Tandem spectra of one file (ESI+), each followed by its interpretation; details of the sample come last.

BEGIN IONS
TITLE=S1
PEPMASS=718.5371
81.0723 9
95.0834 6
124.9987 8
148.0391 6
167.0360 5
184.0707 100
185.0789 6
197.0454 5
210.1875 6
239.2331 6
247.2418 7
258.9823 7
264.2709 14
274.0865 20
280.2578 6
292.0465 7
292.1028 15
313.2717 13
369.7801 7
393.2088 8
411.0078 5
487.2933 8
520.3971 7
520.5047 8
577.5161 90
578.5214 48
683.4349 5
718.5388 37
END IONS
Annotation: Composition C39H77NO8P+; not identified further. It comes off at 513 s.

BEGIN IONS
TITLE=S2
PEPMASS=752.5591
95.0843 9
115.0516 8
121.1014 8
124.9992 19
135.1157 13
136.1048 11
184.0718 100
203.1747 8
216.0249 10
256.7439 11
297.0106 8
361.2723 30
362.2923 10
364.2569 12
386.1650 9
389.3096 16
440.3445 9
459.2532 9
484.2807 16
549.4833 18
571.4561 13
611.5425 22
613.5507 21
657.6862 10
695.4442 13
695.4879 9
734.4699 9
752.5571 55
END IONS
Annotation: Fragments: 361.2723 C23H37O3+, 184.0718 C5H15NO4P+. Tentative composition C43H79NO7P+. It comes off at 516 s.

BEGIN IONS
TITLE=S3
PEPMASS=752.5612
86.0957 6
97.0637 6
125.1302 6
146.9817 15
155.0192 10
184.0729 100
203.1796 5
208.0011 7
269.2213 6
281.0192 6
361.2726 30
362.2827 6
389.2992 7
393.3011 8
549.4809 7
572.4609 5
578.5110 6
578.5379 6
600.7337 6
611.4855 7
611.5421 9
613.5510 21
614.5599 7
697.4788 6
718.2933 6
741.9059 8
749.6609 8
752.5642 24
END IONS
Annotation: Fragments: 361.2726 C23H37O3+, 184.0729 C5H15NO4P+. Tentative composition C43H79NO7P+. Class: Glycerophospholipids. It comes off at 521 s.

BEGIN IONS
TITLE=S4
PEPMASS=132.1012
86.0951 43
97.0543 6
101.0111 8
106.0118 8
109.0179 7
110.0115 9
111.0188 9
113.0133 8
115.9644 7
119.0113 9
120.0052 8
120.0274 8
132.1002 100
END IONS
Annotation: Ion C6H14NO2+, likely [M+H]+ of C6H13NO2; structure open. It comes off at 531 s.

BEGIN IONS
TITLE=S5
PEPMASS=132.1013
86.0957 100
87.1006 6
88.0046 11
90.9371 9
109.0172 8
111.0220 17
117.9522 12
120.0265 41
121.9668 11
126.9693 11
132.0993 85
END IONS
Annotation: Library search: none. No confident formula. Neutral losses: CH2O2 to 86.0957. It comes off at 532 s.

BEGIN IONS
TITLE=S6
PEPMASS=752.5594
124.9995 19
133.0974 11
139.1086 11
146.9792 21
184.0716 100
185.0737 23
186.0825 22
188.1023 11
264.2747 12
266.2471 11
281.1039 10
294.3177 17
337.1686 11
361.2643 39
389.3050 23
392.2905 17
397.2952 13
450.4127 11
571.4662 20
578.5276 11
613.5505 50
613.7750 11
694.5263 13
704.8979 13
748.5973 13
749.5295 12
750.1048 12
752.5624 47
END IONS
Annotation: Fragments: 389.3050 C25H41O3+, 184.0716 C5H15NO4P+. Tentative composition C43H79NO7P+. It comes off at 536 s.

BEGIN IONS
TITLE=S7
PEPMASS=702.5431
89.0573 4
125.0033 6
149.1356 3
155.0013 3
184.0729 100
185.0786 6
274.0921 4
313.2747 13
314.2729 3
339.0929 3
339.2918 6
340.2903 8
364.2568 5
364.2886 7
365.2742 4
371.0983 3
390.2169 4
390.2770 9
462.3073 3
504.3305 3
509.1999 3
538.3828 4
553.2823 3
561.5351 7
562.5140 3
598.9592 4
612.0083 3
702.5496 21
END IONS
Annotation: Fragments: 561.5351 C34H74O3P+, 390.2770 C20H41NO4P+, 313.2747 C19H37O3+, 184.0729 C5H15NO4P+. Tentative composition C39H77NO7P+. It comes off at 537 s.

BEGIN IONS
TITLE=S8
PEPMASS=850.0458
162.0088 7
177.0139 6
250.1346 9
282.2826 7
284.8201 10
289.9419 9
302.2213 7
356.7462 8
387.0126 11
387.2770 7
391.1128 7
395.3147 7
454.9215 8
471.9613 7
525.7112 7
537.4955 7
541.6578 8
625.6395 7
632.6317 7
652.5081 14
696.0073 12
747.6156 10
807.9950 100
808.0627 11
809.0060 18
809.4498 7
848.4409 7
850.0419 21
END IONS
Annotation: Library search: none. No confident formula. Neutral losses: C3H6 to 807.9950. It comes off at 540 s.

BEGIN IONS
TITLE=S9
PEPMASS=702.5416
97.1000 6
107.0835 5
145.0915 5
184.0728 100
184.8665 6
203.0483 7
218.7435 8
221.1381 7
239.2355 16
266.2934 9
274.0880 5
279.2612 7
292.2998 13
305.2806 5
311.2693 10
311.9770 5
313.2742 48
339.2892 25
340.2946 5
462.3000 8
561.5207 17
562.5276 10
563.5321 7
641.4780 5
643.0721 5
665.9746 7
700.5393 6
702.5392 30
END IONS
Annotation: Fragment formulas: 313.2742 C19H37O3+, 184.0728 C5H15NO4P+. Tentative composition C39H77NO7P+. Class: Glycerophospholipids. It comes off at 540 s.

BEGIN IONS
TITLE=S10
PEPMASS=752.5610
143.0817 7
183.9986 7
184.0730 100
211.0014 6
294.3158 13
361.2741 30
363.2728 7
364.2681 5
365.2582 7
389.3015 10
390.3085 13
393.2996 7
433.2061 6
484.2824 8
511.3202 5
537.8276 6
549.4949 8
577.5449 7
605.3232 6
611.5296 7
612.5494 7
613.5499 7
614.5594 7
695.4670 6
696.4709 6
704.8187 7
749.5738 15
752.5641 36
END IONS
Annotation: Assigned ions: 549.4949 C32H70O4P+, 484.2824 C25H43NO6P+, 389.3015 C25H41O3+, 361.2741 C23H37O3+, 294.3158 C20H40N+, 184.0730 C5H15NO4P+. Tentative composition C43H79NO7P+. It comes off at 545 s.

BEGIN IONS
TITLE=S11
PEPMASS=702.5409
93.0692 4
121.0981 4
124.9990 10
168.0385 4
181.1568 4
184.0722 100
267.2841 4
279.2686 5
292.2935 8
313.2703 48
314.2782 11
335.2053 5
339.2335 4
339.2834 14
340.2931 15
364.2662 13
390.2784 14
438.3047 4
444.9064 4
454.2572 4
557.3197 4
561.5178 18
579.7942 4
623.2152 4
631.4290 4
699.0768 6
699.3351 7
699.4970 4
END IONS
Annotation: Tentative composition C39H77NO7P+. A better scan would help confirm this. It comes off at 545 s.

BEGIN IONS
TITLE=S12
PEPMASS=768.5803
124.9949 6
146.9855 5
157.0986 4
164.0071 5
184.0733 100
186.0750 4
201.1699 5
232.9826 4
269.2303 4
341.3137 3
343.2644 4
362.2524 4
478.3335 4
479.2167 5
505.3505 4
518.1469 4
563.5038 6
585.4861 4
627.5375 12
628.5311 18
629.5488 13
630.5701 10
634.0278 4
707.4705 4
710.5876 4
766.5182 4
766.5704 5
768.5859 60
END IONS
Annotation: Tentative composition C44H81NO7P+. The selected precursor is its M+2 isotope peak. It comes off at 546 s.

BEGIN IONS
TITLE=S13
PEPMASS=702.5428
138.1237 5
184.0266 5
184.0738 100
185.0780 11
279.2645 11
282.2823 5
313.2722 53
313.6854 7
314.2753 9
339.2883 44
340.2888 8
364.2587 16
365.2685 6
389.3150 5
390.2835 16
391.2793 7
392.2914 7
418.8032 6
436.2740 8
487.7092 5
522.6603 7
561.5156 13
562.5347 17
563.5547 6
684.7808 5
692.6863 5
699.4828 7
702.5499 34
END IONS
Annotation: Tentative composition C39H77NO7P+. It comes off at 547 s.

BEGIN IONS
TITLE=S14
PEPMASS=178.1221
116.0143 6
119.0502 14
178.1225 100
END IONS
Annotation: Composition C11H16NO+; not identified further. A better scan would help confirm this. It comes off at 548 s.

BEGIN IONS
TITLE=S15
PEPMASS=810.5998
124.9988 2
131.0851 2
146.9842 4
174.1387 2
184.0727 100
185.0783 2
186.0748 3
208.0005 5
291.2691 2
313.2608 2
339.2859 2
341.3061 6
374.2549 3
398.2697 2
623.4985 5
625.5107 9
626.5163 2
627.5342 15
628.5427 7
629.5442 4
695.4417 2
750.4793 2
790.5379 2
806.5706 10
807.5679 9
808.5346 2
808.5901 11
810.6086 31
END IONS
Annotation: Main product ions: 627.5342 C41H71O4+, 625.5107 C34H74O7P+, 184.0727 C5H15NO4P+. Ion C46H85NO8P+, likely [M+H]+ of C46H84NO8P; structure open. It comes off at 550 s.

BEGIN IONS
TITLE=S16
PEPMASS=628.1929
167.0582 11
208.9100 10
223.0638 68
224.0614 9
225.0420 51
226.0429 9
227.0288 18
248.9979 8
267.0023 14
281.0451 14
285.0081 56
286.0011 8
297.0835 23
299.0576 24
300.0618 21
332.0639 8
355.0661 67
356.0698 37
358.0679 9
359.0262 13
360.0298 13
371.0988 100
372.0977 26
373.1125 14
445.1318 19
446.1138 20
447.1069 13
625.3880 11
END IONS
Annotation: Likely siloxane background ion. A better scan would help confirm this. It comes off at 558 s.

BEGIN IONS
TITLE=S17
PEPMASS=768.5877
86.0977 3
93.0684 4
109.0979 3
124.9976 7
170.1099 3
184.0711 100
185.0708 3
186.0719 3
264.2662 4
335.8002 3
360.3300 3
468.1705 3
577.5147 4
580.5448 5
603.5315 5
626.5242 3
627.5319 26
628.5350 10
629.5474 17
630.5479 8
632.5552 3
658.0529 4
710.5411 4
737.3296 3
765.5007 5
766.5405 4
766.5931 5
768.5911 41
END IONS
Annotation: Main product ions: 629.5474 C41H73O4+, 627.5319 C41H71O4+, 603.5315 C39H71O4+. Tentative composition C44H83NO7P+. It comes off at 558 s.

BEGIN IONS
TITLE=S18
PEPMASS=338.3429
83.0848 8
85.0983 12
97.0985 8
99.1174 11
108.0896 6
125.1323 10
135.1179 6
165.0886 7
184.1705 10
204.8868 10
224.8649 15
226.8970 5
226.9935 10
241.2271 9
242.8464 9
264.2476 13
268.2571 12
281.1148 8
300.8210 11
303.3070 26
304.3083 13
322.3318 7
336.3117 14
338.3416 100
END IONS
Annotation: Composition C22H44NO+; not identified further. A better scan would help confirm this. It comes off at 560 s.

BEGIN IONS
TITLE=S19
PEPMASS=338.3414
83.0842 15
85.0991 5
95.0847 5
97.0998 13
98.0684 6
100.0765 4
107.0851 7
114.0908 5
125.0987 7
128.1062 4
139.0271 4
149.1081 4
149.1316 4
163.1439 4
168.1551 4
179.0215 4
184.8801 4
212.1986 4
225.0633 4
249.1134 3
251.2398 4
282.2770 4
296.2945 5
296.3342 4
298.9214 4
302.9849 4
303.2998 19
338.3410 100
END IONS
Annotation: Fragments: 107.0851 C8H11+, 97.0998 C7H13+, 83.0842 C6H11+. Ion C22H44NO+, likely [M+H]+ of C22H43NO; structure open. It comes off at 561 s.

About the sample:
Instrument: maXis
Run type: blank
Data set: CalTech murine model autism study
MassIVE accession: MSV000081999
